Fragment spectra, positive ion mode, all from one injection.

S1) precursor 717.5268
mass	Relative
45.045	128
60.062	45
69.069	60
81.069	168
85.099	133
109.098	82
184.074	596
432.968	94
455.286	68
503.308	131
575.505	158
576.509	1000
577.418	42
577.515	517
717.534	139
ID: Precursor loses C2H8NO4P to 576.509. Small ions: 69.069 C5H9+. Elutes at 269 s.

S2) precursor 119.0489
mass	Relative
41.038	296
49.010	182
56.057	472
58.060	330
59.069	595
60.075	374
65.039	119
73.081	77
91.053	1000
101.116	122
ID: Ion C8H7O+, likely [M+H]+ of C8H6O; structure open. Elutes at 570 s.

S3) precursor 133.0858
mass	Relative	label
45.034	1000	C2H5O+
89.060	269	C4H9O2+
91.054	360
105.067	185
ID: Tentatively Paraldehyde, CC1OC(C)OC(C)O1 (C6H12O3, [M+H]+). Elutes at 343 s.
Possible structures for C6H12O3 [M+H]+ (probability): Paraldehyde, CC1OC(C)OC(C)O1: 0.60; something else: 0.40

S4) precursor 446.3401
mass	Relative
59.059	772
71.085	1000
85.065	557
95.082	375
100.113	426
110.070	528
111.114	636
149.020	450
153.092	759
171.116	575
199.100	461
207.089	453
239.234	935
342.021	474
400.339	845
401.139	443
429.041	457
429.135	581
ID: Small ions: 100.113 C6H14N+, 71.085 C5H11+. Elutes at 172 s.

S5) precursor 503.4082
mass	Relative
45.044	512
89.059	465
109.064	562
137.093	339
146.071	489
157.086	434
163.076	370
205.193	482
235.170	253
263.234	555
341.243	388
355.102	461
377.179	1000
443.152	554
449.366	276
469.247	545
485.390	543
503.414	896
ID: Small ions: 89.059 C4H9O2+. Elutes at 76 s.

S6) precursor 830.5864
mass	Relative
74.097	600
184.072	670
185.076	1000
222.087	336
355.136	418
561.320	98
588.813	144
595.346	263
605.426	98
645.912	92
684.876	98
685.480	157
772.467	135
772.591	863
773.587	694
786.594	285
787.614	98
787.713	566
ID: Precursor loses CO2 to 786.594. Small ions: 74.097 C4H12N+. Elutes at 231 s.

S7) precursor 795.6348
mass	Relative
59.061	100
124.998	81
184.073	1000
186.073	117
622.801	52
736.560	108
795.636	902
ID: Precursor loses C3H9N to 736.560. Small ions: 59.061 C2H7N2+. Elutes at 317 s.

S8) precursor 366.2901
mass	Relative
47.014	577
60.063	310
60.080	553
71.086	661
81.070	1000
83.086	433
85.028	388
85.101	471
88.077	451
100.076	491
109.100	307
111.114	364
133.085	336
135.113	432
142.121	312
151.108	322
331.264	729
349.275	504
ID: Small ions: 100.076 C5H10NO+, 85.101 C6H13+, 85.028 C4H5O2+, 83.086 C6H11+, 81.070 C6H9+, 71.086 C5H11+, 60.080 C3H10N+. Elutes at 198 s.

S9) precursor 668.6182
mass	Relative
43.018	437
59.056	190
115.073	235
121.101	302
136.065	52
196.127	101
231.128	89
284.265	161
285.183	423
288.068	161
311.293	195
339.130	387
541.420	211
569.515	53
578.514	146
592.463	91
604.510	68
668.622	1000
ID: Tentative composition C41H82NO5+. Elutes at 93 s.

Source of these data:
Organism: Homo sapiens
Acquired on: 6545 Q-TOF LC/MS
Dose: 2 uL injection
Data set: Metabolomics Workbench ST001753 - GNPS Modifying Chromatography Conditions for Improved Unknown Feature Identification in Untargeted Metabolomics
